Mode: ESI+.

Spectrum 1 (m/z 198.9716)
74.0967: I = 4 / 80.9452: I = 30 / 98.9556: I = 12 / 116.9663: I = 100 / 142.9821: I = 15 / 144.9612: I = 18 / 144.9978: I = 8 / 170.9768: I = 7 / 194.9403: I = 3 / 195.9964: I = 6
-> Likely inorganic or metal-containing ion. Estimated probability 0.80.

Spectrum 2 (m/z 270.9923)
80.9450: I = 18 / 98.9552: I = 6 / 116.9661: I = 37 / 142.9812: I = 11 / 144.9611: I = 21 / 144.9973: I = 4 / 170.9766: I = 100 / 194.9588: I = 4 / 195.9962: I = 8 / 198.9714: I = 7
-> Likely inorganic or metal-containing ion. Estimated probability 0.80.

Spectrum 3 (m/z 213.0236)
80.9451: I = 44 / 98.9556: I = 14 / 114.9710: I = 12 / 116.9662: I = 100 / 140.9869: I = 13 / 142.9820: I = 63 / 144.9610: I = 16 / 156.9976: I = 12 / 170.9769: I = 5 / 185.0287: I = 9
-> Likely inorganic or metal-containing ion. Estimated probability 0.80.

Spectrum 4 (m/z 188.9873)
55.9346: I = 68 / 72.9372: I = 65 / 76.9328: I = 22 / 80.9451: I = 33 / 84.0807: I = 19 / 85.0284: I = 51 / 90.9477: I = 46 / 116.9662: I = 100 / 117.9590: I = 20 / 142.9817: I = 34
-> Likely inorganic or metal-containing ion. Estimated probability 0.80.

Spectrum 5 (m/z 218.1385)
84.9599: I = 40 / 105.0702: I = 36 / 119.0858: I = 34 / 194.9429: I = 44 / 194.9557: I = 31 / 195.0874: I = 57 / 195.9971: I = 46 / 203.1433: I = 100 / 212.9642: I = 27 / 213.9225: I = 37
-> Ion formula C10H20NO4+; adduct and structure open. Much of the strong signal is not assigned to this ion.

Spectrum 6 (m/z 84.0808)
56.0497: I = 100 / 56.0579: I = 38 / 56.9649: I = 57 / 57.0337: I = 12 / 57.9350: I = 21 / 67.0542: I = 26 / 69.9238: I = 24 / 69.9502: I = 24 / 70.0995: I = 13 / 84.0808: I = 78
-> C5H10N+; most likely C5H9N as [M+H]+. No structure assigned.

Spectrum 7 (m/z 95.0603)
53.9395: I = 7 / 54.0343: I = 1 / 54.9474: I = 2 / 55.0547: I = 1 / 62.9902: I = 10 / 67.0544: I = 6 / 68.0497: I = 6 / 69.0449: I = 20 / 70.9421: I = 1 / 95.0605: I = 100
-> Tentatively 1-Vinylimidazole, C=Cn1ccnc1 (C5H6N2, [M+H]+).

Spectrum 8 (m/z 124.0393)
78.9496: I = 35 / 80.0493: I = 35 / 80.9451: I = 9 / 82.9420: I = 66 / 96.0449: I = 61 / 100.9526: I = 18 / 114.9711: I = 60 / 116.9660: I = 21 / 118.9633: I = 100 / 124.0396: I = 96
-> C6H6NO2+; most likely C6H5NO2 as [M+H]+. No structure assigned. Much of the strong signal is not assigned to this ion.

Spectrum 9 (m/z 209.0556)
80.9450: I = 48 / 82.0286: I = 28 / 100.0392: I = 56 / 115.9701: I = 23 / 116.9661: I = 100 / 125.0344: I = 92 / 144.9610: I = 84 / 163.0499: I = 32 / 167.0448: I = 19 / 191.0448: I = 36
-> Ion formula probably C9H9N2O4+. The call may need more than this one scan. Estimated probability 0.81.
Peaks:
  82.0286 C4H4NO+
  100.0392 C4H6NO2+
  125.0344 C5H5N2O2+ loss of C4H4O2
  163.0499 C8H7N2O2+ loss of CH2O2
  167.0448 C7H7N2O3+ loss of C2H2O
  191.0448 C9H7N2O3+ loss of H2O

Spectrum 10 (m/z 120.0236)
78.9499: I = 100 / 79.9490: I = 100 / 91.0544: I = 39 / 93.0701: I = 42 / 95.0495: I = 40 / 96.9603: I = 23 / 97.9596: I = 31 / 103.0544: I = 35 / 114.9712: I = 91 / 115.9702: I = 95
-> No annotation.

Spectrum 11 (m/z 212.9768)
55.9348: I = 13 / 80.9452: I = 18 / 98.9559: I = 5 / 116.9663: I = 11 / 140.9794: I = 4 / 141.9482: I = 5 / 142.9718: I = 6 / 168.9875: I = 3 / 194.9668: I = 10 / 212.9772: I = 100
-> Likely inorganic or metal-containing ion. Estimated probability 0.80.

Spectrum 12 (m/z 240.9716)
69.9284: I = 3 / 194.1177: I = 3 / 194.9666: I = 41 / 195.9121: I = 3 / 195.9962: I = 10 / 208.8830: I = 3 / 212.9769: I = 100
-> Ion formula probably C10H6ClO3S+. Estimated probability 0.69.
Peaks:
  194.9666 C9H4ClOS+ loss of CH2O2
  212.9769 C9H6ClO2S+ loss of CO

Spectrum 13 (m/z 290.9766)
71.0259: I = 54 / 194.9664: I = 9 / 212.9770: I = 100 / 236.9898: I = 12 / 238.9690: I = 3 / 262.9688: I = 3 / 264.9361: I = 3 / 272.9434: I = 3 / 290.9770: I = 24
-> Likely inorganic or metal-containing ion. Estimated probability 0.80.

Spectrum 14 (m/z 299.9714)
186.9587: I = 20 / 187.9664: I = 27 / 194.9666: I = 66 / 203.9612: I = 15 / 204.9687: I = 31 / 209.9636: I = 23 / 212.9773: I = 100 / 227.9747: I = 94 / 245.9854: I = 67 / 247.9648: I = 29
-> Likely inorganic or metal-containing ion. Estimated probability 0.80.

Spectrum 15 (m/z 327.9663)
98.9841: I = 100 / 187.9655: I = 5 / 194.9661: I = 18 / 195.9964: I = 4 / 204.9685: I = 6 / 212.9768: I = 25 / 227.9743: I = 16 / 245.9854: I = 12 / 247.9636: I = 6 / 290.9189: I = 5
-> Likely inorganic or metal-containing ion. Estimated probability 0.80.

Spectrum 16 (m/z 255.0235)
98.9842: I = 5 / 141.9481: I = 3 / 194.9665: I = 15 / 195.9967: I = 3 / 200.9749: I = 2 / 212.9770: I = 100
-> Likely inorganic or metal-containing ion. Estimated probability 0.80.

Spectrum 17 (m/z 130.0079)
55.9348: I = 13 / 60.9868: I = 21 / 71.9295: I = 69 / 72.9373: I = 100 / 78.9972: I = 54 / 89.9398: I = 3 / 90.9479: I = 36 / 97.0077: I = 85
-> Likely inorganic or metal-containing ion. Estimated probability 0.65.

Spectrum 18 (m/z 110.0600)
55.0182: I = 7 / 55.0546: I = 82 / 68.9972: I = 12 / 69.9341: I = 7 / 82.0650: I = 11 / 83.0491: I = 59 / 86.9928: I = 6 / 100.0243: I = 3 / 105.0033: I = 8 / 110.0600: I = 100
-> C6H8NO+; most likely C6H7NO as [M+H]+. No structure assigned. Estimated probability 0.72.
Ranked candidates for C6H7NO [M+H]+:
  3-oxocyclopentanecarbonitrile, N#CC1CCC(=O)C1, p=24%
  other, p=76%
Peaks:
  55.0182 C3H3O+ loss of C3H5N
  55.0546 C4H7+ loss of C2HNO
  82.0650 C5H8N+ loss of CO
  83.0491 C5H7O+ loss of HCN
  110.0600 C6H8NO+ (precursor)

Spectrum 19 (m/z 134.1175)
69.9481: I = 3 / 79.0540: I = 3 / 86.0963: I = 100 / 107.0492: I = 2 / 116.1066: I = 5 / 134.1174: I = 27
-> C6H16NO2+; most likely C6H15NO2 as [M+H]+. No structure assigned. Estimated probability 0.87.
Peaks:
  86.0963 C5H12N+ loss of CH4O2
  116.1066 C6H14NO+ loss of H2O
  134.1174 C6H16NO2+ (precursor)

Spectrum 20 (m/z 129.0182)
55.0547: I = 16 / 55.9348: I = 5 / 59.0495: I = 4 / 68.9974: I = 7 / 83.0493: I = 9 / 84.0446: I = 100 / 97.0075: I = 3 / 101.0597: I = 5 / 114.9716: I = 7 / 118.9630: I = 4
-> Unknown.

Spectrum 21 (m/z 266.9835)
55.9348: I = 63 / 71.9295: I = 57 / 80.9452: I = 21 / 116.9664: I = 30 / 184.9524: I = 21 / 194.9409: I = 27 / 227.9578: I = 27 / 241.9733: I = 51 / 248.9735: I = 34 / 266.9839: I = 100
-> Likely inorganic or metal-containing ion. Estimated probability 0.80.

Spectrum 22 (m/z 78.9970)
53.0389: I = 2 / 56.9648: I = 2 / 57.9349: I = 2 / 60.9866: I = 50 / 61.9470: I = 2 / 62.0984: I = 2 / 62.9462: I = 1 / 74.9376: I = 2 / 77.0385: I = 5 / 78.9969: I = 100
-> Likely inorganic or metal-containing ion. Estimated probability 0.65.

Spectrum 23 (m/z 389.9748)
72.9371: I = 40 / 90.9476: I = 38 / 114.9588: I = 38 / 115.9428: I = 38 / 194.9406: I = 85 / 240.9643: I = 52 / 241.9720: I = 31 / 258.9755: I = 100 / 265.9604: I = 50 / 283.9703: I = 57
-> Likely inorganic or metal-containing ion. Estimated probability 0.80.

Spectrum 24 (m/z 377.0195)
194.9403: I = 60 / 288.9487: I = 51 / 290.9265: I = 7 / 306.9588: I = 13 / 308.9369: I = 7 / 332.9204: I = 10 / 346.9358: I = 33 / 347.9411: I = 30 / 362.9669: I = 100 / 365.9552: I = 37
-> Likely inorganic or metal-containing ion. Estimated probability 0.80.

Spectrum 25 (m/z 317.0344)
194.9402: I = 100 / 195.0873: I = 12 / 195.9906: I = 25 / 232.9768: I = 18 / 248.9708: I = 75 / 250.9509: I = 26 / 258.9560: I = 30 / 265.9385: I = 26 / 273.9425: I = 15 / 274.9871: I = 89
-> Likely inorganic or metal-containing ion. Estimated probability 0.65.

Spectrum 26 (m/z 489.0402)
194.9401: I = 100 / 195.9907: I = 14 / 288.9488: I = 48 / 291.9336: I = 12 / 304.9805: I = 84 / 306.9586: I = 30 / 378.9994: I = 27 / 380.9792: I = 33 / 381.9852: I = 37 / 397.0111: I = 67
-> Likely inorganic or metal-containing ion. Estimated probability 0.65.

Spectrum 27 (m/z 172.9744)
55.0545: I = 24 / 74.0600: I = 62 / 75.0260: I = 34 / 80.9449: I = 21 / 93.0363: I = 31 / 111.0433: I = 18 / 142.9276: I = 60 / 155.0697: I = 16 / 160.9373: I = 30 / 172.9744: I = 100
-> Not annotated.

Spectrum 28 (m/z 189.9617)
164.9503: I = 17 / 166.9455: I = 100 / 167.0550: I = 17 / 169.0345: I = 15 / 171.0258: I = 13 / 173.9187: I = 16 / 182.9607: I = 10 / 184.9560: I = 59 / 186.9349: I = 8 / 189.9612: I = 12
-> Likely inorganic or metal-containing ion. Estimated probability 0.80.

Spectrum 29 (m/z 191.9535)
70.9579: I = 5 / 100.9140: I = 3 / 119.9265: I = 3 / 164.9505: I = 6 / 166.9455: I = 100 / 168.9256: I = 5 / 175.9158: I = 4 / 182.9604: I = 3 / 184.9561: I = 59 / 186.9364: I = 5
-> Likely inorganic or metal-containing ion. Estimated probability 0.80.

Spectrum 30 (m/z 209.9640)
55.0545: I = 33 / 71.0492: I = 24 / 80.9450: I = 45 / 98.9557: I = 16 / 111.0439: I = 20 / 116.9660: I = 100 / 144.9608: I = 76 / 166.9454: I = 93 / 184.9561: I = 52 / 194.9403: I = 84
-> Likely inorganic or metal-containing ion. Estimated probability 0.80.
